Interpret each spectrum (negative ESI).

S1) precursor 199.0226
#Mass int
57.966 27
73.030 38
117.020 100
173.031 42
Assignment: Best ion formula, uncertain: C6H8NaO6-. Another ion of the same compound would help confirm this. Confidence 0.70. Eluted at 12.0 min. Energy setting: 77.

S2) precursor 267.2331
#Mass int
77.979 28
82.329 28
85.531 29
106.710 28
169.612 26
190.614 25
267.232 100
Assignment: Best ion formula, uncertain: C17H31O2-. This scan alone may not settle the call. Some main peaks are unassigned, so the spectrum may be mixed. Eluted at 11.9 min. Energy setting: 77.

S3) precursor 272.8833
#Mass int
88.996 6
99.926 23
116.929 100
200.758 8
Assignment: Reads as inorganic or metal-containing ion. This scan alone may not settle the call. Confidence 0.78. Eluted at 11.8 min. Energy setting: 77.

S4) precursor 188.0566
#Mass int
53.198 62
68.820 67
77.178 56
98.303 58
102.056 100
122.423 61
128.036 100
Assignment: Losses from the precursor: C2H4O2 to 128.036, C3H2O3 to 102.056. Assigned ions: 128.036 C5H6NO3-, 102.056 C4H8NO2-. The ion is C7H10NO5-. Some main peaks are unassigned, so the spectrum may be mixed. Eluted at 11.9 min. Energy setting: 77.

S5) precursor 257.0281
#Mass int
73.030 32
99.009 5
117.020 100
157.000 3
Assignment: No confident formula. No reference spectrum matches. Eluted at 12.0 min. Energy setting: 77.

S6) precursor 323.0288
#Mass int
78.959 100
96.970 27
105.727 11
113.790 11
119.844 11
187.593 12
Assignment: Fragments: 96.970 H2O4P-, 78.959 O3P-. [M-H]- of C9H13N2O9P; a weak lead is Uridine monophosphate, O=c1nc(O)ccn1C1OC(COP(=O)(O)O)C(O)C1O or something close to it. Confidence 0.52. Eluted at 12.0 min. Energy setting: 77.
Chance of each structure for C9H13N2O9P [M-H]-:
Uridine monophosphate, O=c1nc(O)ccn1C1OC(COP(=O)(O)O)C(O)C1O (0.36)
pseudouridine 5'-phosphate, O=c1[nH]cc(C2OC(COP(=O)(O)O)C(O)C2O)c(=O)[nH]1 (0.11)
O=c1[nH]cc(C2OC(CO)C(OP(=O)(O)O)C2O)c(=O)[nH]1 (0.03)
not listed (0.50)

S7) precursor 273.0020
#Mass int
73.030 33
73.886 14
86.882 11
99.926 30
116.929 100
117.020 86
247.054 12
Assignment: No confident formula. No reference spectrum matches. Eluted at 12.0 min. Energy setting: 77.

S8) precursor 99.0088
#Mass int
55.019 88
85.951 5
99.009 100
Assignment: Losses from the precursor: CO2 to 55.019. C4H3O3-; most likely C4H4O3 as [M-H]-. No structure assigned. This scan alone may not settle the call. Confidence 0.89. Eluted at 11.9 min. Energy setting: 77.
Chance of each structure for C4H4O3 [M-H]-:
Succinic anhydride, O=C1CCC(=O)O1 (0.14)
4-oxooxetane-2-carbaldehyde, O=CC1CC(=O)O1 (0.08)
not listed (0.78)

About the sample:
Organism or sample type: Escherichia coli
Mass spectrometer: Thermo Orbitrap Exploris 240
Run details: strain: clinical isolate; treatment: untreated growth control; material: bacterial cell pellet; time: 4 h
Dataset: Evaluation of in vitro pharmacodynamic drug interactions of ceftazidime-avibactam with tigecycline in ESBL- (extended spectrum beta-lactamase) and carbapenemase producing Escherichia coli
